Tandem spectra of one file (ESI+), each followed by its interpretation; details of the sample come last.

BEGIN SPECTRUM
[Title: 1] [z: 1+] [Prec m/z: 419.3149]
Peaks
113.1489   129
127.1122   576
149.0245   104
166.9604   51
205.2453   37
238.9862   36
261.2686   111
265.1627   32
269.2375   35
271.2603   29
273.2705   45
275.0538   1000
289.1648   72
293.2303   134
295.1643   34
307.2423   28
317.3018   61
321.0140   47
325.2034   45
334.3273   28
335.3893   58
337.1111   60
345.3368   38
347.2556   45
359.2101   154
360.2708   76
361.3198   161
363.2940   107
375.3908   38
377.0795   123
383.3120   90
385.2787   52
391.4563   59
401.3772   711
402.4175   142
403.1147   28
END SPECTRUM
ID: Best ion formula, uncertain: C26H43O4+. Some main peaks are unassigned, so the spectrum may be mixed. Elutes at 76.4 min.

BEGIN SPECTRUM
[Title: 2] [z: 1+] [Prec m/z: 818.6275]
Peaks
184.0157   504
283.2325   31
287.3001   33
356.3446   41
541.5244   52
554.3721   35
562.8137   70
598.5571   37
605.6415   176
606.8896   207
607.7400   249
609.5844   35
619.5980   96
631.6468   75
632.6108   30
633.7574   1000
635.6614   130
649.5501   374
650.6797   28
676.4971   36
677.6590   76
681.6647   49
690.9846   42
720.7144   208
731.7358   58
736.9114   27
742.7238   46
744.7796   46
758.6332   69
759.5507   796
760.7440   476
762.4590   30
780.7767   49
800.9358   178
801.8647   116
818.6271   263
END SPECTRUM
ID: Best ion formula, uncertain: C52H84NO6+. Some main peaks are unassigned, so the spectrum may be mixed. Elutes at 53.3 min.

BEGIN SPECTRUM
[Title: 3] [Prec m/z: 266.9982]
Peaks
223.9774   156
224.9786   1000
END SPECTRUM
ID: Likely inorganic or metal-containing ion. A better scan would help confirm this. Estimated probability 0.78. Elutes at 55.5 min.

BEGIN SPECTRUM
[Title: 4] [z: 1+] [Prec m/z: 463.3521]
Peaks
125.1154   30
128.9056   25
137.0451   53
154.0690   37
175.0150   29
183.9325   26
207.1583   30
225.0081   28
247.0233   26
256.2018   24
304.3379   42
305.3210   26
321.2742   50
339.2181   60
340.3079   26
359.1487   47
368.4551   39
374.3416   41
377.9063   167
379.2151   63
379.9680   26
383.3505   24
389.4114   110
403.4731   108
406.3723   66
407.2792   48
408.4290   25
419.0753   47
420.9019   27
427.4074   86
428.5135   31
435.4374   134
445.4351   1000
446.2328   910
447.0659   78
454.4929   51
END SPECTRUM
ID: Best ion formula, uncertain: C27H47N2O4+. A better scan would help confirm this. Some main peaks are unassigned, so the spectrum may be mixed. Elutes at 34.4 min.

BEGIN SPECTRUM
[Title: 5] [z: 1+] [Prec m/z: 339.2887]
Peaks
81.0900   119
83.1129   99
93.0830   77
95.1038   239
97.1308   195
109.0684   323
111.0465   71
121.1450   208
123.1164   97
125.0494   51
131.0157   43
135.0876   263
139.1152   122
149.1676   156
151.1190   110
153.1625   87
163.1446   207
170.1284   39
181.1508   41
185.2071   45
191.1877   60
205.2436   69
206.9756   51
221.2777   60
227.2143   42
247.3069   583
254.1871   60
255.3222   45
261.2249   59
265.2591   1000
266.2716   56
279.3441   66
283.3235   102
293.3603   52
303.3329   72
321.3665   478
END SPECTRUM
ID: Composition C21H39O3+; not identified further. A better scan would help confirm this. Elutes at 41.2 min.

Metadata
Organism or sample type: Homo sapiens
Mass spectrometer: LTQ Orbitrap Velos
Treatment: MERS-CoV delta35 mutant infection
Time: 3 hours
Material: Calu-3 2B4 cells
Method: lipidomics, positive mode
Data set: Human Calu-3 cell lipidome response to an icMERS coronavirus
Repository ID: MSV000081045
